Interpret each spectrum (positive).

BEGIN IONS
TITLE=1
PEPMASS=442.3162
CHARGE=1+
137.0962 100 C9H13O+
161.0963 27 C11H13O+
79.0548 24 C6H7+
119.0858 23 C9H11+
117.0700 23 C9H9+
91.0548 22 C7H7+
109.1017 21 C8H13+
107.0860 20 C8H11+
135.0804 20 C9H11O+
81.0704 18 C6H9+
END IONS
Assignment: Ion C24H44NO6+, likely [M+NH4]+ of C24H40O6; structure open. RT = 480 s

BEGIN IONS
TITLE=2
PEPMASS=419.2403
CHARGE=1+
419.2414 100 C22H36NaO6+ precursor
219.0993 14 C11H16NaO3+
389.2300 10 C21H34NaO5+ loss of CH2O
387.2148 7 C21H32NaO5+ loss of CH4O
355.1886 2
401.2330 1
369.2032 1
251.1255 1
233.1151 1
371.2219 1
END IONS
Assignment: Best ion formula, uncertain: C22H36NaO6+. RT = 483 s

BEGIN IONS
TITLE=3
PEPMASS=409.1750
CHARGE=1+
373.1986 100 C20H30NaO5+ loss of HCl
289.1410 66 C15H22NaO4+
271.1305 27
409.1748 12 C20H31ClNaO5+ precursor
355.1872 8
335.1822 7
373.1590 6
101.0602 5 C5H9O2+
371.1896 5
363.1775 5
END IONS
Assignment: Ion C20H31ClNaO5+, likely [M+Na]+ of C20H31ClO5; structure open. RT = 485 s

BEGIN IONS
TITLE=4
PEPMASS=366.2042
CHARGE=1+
313.1559 100
177.0910 99 C11H13O2+
109.0652 74 C7H9O+
131.0856 59 C10H11+
191.1067 57 C12H15O2+
81.0705 56 C6H9+
245.1535 55
209.1167 53
121.0651 52 C8H9O+
149.0962 48 C10H13O+
END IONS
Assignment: Composition C17H33ClNO5+; not identified further. Another ion of the same compound would help confirm this. RT = 489 s

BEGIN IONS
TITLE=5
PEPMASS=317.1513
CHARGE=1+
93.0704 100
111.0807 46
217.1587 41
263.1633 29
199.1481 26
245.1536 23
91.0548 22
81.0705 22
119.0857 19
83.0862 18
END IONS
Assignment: Fragments with one fitting formula: 119.0857 C9H11+, 111.0807 C7H11O+, 93.0704 C7H9+, 91.0548 C7H7+, 83.0862 C6H11+, 81.0705 C6H9+. Often a marker: 91.0548 (benzyl or tropylium); isomers are possible. Ranked ion formulas (unconfirmed): C20H22NaO2+ (82% of fragment height). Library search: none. RT = 490 s

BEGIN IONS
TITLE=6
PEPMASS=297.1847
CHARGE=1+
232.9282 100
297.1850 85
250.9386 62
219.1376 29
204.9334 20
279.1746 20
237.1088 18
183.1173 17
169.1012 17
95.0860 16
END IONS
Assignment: Best ion formula, uncertain: C20H25O2+. RT = 500 s

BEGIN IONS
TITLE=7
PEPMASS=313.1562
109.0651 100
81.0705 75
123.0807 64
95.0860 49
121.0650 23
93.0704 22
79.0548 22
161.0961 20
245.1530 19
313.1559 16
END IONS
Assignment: Fragments with one fitting formula: 161.0961 C11H13O+, 123.0807 C8H11O+, 121.0650 C8H9O+, 109.0651 C7H9O+, 95.0860 C7H11+, 93.0704 C7H9+, 81.0705 C6H9+, 79.0548 C6H7+. No confident formula. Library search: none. RT = 500 s

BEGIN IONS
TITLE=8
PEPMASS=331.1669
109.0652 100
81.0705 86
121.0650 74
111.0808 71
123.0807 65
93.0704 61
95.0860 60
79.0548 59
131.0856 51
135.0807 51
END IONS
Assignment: Ranked ion formulas (unconfirmed): C16H28O5P+ (96% of fragment height); C21H24NaO2+ (96% of fragment height). If right, neutral C16H27O5P, [M+H]+. If C16H28O5P+: peaks explained: 135.0807 C9H11O+, 131.0856 C10H11+, 123.0807 C8H11O+, 121.0650 C8H9O+, 111.0808 C7H11O+, 109.0652 C7H9O+, 95.0860 C7H11+, 93.0704 C7H9+, 81.0705 C6H9+, 79.0548 C6H7+. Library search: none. RT = 500 s

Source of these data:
Source: Pseudo-nitzschia australis
MS platform: Q Exactive
Extract: 20% methanol
Method: Q Exactive, positive mode, top5 DDA
Material: cell extract
Study: Pseudonitzschia Cell Extracts 191228
